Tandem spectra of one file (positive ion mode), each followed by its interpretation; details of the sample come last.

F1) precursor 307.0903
- 70.0653, 120 C4H8N+
- 84.0810, 125 C5H10N+
- 86.0962, 55 C5H12N+
- 130.0863, 54 C6H12NO2+
- 182.0790, 62 C7H13NNaO3+
- 240.0573, 61
- 247.0696, 87 C10H12N2NaO4+ loss of C2H4O2
- 263.1429, 66
- 271.9171, 51
- 307.0899, 999 precursor
Tentative composition C12H16N2NaO6+. Another ion of the same compound would help confirm this. Confidence 0.72. It comes off at 0.6 min.

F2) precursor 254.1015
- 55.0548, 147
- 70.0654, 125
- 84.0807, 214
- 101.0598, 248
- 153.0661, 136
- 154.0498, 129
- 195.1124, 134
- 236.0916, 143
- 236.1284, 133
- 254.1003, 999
Losses from the precursor: H2O to 236.0916. Tentative formulas, best first: C12H16NO5+ (score 0.86, explains 63%). If right, neutral C12H15NO5, [M+H]+. Under C12H16NO5+: peaks explained: 236.0916 C12H14NO4+, 154.0498 C7H8NO3+, 101.0598 C5H9O2+, 84.0807 C5H10N+, 70.0654 C4H8N+, 55.0548 C4H7+. It comes off at 0.5 min.

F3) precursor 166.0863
- 84.0808, 43 C5H10N+ loss of C4H2O2
- 84.9597, 400
- 102.9705, 42
- 120.0807, 999 C8H10N+ loss of CH2O2
- 138.0911, 274 C8H12NO+ loss of CO
- 142.9669, 390
- 148.1120, 221
- 149.1158, 67
- 163.1225, 39
- 166.0862, 304 precursor
Ion C9H12NO2+, likely [M+H]+ of C9H11NO2; structure open. Confidence 0.87. It comes off at 0.7 min.
Ranked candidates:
  Cinnamic acid, O=C(O)C=Cc1ccccc1 as [M+NH4]+ (0.10)
  1-methyl-7-oxo-6-oxabicyclo[3.2.1]octane-5-carbonitrile, CC12CCCC(C#N)(C1)OC2=O as [M+H]+ (0.04)
  none of these (0.86)

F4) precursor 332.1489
- 55.0547, 45 C4H7+
- 84.0807, 24 C5H10N+
- 86.0964, 49 C5H12N+
- 101.0595, 96 C5H9O2+
- 201.0783, 53 C12H11NO2+•
- 232.0966, 198 C13H14NO3+
- 246.1115, 24 C14H16NO3+ loss of C4H6O2
- 271.1196, 60 C16H17NO3+•
- 301.1302, 70 C17H19NO4+•
- 332.1490, 999 precursor
Tentative composition C18H22NO5+. This scan alone may not settle the call. Confidence 0.85. It comes off at 0.6 min.
Ranked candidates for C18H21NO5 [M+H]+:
  Undulatine, COc1c2c(cc3c1OCO3)C13CCN(C2)C1CC(OC)C1OC13 (0.25)
  COc1c2c(cc3c1C14CCN(C3)C1CC(OC)C1OC14)OCO2 (0.05)
  none of these (0.70)

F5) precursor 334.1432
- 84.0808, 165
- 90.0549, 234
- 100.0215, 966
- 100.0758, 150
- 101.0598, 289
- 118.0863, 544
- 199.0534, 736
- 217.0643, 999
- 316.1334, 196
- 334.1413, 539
Losses from the precursor: H2O to 316.1334. Small ions: 118.0863 C5H12NO2+, 101.0598 C5H9O2+, 100.0758 C5H10NO+, 90.0549 C3H8NO2+, 84.0808 C5H10N+. Possible markers: 84.0808 (lysine or pipecolate immonium). Tentative formulas, best first: C13H24N3O5S+ (score 0.40, explains 95%). It comes off at 0.5 min.

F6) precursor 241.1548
- 55.0548, 56 C4H7+
- 72.0812, 70 C4H10N+
- 84.0810, 125 C5H10N+
- 101.0598, 130 C5H9O2+
- 124.0393, 119 C6H6NO2+
- 126.0553, 55 C6H8NO2+
- 162.0912, 65 C10H12NO+ loss of C2H9NO2
- 167.0704, 76 C9H11O3+ loss of C3H10N2
- 224.0909, 491
- 241.1557, 999 precursor
Tentative composition C12H21N2O3+. This scan alone may not settle the call. Confidence 0.76. It comes off at 0.4 min.

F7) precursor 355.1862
- 70.0656, 42 C4H8N+
- 80.0204, 26
- 84.0809, 175 C5H10N+
- 101.0595, 33 C5H9O2+
- 130.0863, 43 C6H12NO2+
- 291.1708, 128 C16H23N2O3+ loss of CH2O2 + H2O
- 292.1722, 52
- 308.8836, 37
- 337.1774, 48
- 355.1855, 999 precursor
Ion C17H27N2O6+, likely [M+H]+ of C17H26N2O6; structure open. Class: Carboxylic acids and derivatives. This scan alone may not settle the call. Confidence 0.72. It comes off at 0.6 min.

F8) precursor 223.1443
- 55.0547, 425 C4H7+
- 59.0496, 82 C3H7O+
- 83.0493, 157 C5H7O+
- 84.0808, 83 C5H10N+
- 101.0597, 807 C5H9O2+
- 123.0916, 916 C7H11N2+
- 124.0395, 71 C6H6NO2+ loss of C6H13N
- 162.0911, 75 C10H12NO+ loss of C2H7NO
- 164.0702, 61 C9H10NO2+ loss of C3H9N
- 223.1440, 999 precursor
Tentative composition C12H19N2O2+. Confidence 0.84. It comes off at 0.4 min.

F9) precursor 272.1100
- 70.0655, 212 C4H8N+
- 84.0807, 190 C5H10N+
- 101.0598, 92 C5H9O2+
- 114.0663, 91
- 134.0599, 77 C8H8NO+
- 152.0706, 358 C8H10NO2+
- 153.0742, 109
- 176.0941, 106
- 254.1078, 47
- 272.1090, 999 precursor
Tentative composition C10H19NNaO6+. Another ion of the same compound would help confirm this. Confidence 0.81. It comes off at 0.4 min.

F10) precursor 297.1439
- 84.0809, 121 C5H10N+
- 101.0597, 89 C5H9O2+
- 179.0806, 156 C9H11N2O2+
- 192.1017, 362 C11H14NO2+
- 197.0924, 40 C9H13N2O3+
- 210.1116, 33 C11H16NO3+ loss of C3H5NO2
- 255.1335, 79 C12H19N2O4+ loss of C2H2O
- 262.1068, 40 C14H16NO4+ loss of H2O + NH3
- 280.1184, 37 C14H18NO5+ loss of NH3
- 297.1444, 999 precursor
Ion C14H21N2O5+, likely [M+H]+ of C14H20N2O5; structure open. Class: Carboxylic acids and derivatives. This scan alone may not settle the call. Confidence 0.90. It comes off at 0.6 min.
Ranked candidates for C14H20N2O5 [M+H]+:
  CC(=O)NC(CCCCn1cc(O)c(=O)cc1C)C(=O)O (in silico) (0.07)
  CC(=O)NC(CCCCn1ccc(=O)c(O)c1C)C(=O)O (in silico) (0.05)
  CC(=O)NC(CCCCNCC(=O)c1ccco1)C(=O)O (in silico) (0.04)
  none of these (0.84)

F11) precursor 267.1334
- 55.0547, 188 C4H7+
- 84.0809, 237 C5H10N+
- 101.0597, 309 C5H9O2+
- 136.0617, 417
- 149.0717, 109 C8H9N2O+
- 167.0815, 260 C8H11N2O2+
- 197.0559, 101 C8H9N2O4+ loss of C5H10
- 208.0605, 142 C10H10NO4+ loss of C3H9N
- 223.1432, 149 C12H19N2O2+ loss of CO2
- 267.1332, 999 precursor
Composition C13H19N2O4+; not identified further. Another ion of the same compound would help confirm this. Confidence 0.91. It comes off at 0.4 min.

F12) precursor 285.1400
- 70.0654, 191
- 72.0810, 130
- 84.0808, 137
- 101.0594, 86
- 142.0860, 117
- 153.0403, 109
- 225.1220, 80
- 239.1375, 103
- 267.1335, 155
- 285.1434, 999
Small ions: 142.0860 C7H12NO2+, 84.0808 C5H10N+, 72.0810 C4H10N+, 70.0654 C4H8N+. Possible markers: 84.0808 (lysine or pipecolate immonium), 70.0654 (proline immonium). It comes off at 0.4 min.

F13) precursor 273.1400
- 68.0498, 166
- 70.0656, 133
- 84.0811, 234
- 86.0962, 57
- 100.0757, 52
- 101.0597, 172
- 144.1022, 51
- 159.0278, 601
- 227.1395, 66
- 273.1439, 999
Small ions: 144.1022 C7H14NO2+, 86.0962 C5H12N+, 84.0811 C5H10N+, 70.0656 C4H8N+, 68.0498 C4H6N+. Possible markers: 84.0811 (lysine or pipecolate immonium), 70.0656 (proline immonium). It comes off at 0.5 min.

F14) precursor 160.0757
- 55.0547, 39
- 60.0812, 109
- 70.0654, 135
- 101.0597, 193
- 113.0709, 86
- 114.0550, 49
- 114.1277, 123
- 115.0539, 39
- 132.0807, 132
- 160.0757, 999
Ion C10H10NO+, likely [M+H]+ of C10H9NO; structure open. It comes off at 0.5 min.

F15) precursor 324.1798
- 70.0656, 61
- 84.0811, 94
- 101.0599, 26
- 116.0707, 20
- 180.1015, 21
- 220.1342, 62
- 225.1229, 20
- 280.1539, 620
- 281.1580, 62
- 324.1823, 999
Tentative formulas, best first: C17H26NO5+ (score 0.66, explains 55%). Under C17H26NO5+: main product ions: 280.1539 C15H22NO4+, 101.0599 C5H9O2+, 84.0811 C5H10N+, 70.0656 C4H8N+. It comes off at 0.5 min.

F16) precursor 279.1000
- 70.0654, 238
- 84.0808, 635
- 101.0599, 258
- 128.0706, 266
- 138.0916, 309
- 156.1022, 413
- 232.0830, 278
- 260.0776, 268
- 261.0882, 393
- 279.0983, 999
Small ions: 156.1022 C8H14NO2+, 138.0916 C8H12NO+, 128.0706 C6H10NO2+, 101.0599 C5H9O2+, 84.0808 C5H10N+, 70.0654 C4H8N+. Possible markers: 84.0808 (lysine or pipecolate immonium), 70.0654 (proline immonium). It comes off at 0.5 min.

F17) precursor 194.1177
- 58.0656, 171 C3H8N+
- 107.0494, 42 C7H7O+ loss of C4H9NO
- 135.0440, 642 C8H7O2+ loss of C3H9N
- 136.0474, 44
- 166.0862, 13
- 188.9243, 47
- 194.1174, 999 precursor
[M]+ of C11H16NO2; best candidate, uncertain: (4-carboxyphenyl)methyl-trimethylazanium, C[N+](C)(C)Cc1ccc(C(=O)O)cc1. Confidence 0.57. It comes off at 0.5 min.
Ranked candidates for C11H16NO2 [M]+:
  (4-carboxyphenyl)methyl-trimethylazanium, C[N+](C)(C)Cc1ccc(C(=O)O)cc1 (0.57)
  (3-carboxyphenyl)methyl-trimethylazanium, C[N+](C)(C)Cc1cccc(C(=O)O)c1 (0.06)
  none of these (0.37)

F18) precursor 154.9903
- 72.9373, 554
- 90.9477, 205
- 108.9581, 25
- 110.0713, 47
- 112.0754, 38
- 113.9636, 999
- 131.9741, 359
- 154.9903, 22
Reads as inorganic or metal-containing ion. Confidence 0.80. It comes off at 0.6 min.

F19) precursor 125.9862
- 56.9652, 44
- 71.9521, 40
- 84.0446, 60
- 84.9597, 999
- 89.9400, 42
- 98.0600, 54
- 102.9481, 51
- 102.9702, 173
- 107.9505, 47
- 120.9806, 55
Likely calcium adduct ion: CaC3H4NO2+. Confidence 0.65. It comes off at 0.7 min.

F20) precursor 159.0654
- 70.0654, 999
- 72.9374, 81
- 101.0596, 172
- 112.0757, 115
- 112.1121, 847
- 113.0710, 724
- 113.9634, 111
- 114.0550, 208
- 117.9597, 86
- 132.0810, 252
Small ions: 114.0550 C5H8NO2+, 113.0710 C5H9N2O+, 101.0596 C5H9O2+. It comes off at 0.6 min.

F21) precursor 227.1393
- 70.0653, 147 C4H8N+
- 84.0809, 499 C5H10N+
- 86.0968, 117 C5H12N+
- 101.0597, 178 C5H9O2+
- 126.0549, 217 C6H8NO2+
- 127.0865, 151 C6H11N2O+
- 157.0609, 528 C6H9N2O3+ (*C1(CC)C(=O)NC(=O)NC1=O)
- 182.1169, 259 C10H16NO2+ loss of CH3NO
- 209.0909, 128
- 227.1392, 999 precursor
Likely pentobarbital, CCCC(C)C1(CC)C(=O)NC(=O)NC1=O (C11H18N2O3, [M+H]+). Confidence 0.82. It comes off at 0.4 min.
Ranked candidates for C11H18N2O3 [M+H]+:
  pentobarbital, CCCC(C)C1(CC)C(=O)NC(=O)NC1=O (0.82)
  none of these (0.18)

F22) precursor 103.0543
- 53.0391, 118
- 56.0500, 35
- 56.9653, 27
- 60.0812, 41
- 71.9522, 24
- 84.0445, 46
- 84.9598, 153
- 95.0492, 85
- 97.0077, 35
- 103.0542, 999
Composition C8H7+; not identified further. This scan alone may not settle the call. It comes off at 0.5 min.

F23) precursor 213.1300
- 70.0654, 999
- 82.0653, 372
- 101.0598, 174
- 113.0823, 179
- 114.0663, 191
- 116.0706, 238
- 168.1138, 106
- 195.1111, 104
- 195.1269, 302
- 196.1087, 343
No confident match or formula. It comes off at 0.4 min.

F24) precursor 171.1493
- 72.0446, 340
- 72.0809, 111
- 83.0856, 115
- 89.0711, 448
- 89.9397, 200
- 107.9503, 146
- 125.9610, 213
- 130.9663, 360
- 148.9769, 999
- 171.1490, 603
Tentative composition C9H19N2O+. Some main peaks are unassigned, so the spectrum may be mixed. It comes off at 0.6 min.

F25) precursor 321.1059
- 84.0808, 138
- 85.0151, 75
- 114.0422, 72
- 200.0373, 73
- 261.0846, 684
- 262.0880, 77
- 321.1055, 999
Losses from the precursor: C2H4O2 to 261.0846. Small ions: 84.0808 C5H10N+. Possible markers: 84.0808 (lysine or pipecolate immonium). It comes off at 0.6 min.

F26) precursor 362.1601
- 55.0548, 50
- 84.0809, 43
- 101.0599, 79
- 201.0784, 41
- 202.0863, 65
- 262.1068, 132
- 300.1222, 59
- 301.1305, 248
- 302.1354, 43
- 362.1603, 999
Small ions: 101.0599 C5H9O2+, 84.0809 C5H10N+, 55.0548 C4H7+. Possible markers: 84.0809 (lysine or pipecolate immonium). It comes off at 0.5 min.

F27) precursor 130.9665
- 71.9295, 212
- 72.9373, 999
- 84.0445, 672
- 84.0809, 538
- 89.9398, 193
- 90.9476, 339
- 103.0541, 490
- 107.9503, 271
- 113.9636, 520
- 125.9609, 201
Likely iron adduct ion: FeC2H5NO2+. Confidence 0.97. It comes off at 0.6 min.

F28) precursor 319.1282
- 58.0688, 43
- 84.0809, 76 C5H10N+
- 108.0155, 49
- 138.1435, 60
- 211.0864, 971 C13H11N2O+
- 283.3036, 69
- 301.1172, 999 C16H17N2O4+ loss of H2O
- 319.1285, 613 precursor
Ion C16H19N2O5+, likely [M+H]+ of C16H18N2O5; structure open. This scan alone may not settle the call. Confidence 0.75. It comes off at 0.7 min.
Ranked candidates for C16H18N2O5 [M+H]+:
  1-(9H-pyrido[3,4-b]indol-1-yl)pentane-1,2,3,4,5-pentol, OCC(O)C(O)C(O)C(O)c1nccc2c1[nH]c1ccccc12 (in silico) (0.08)
  OCc1cc2c([nH]c3ccccc32)c(C(O)C(O)C(O)CO)n1 (0.04)
  1-(1H-perimidin-2-yl)pentane-1,2,3,4,5-pentol, OCC(O)C(O)C(O)C(O)C1=Nc2cccc3cccc(c23)N1 (0.03)
  none of these (0.85)

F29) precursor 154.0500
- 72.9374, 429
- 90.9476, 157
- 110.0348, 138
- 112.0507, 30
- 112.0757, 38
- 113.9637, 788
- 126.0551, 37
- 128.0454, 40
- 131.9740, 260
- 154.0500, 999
Reads as inorganic or metal-containing ion. Confidence 0.80. It comes off at 0.6 min.

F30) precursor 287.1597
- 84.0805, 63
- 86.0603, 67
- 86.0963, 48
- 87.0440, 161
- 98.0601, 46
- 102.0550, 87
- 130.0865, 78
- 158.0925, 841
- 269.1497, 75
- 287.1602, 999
Tentative composition C13H23N2O5+. This scan alone may not settle the call. It comes off at 0.6 min.

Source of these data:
Organism or sample type: Rattus norvegicus
Acquired on: Q Exactive
Preparation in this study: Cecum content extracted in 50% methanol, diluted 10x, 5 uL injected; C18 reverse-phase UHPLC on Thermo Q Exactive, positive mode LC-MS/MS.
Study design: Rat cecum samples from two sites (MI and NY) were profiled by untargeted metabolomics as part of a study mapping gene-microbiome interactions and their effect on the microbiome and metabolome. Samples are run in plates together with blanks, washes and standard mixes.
Material: cecum
Setting: site MI
Extract: 50% MeOH
Method: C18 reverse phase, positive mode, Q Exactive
Project: CMI - SEED - Cecum Metabolomics
Accession: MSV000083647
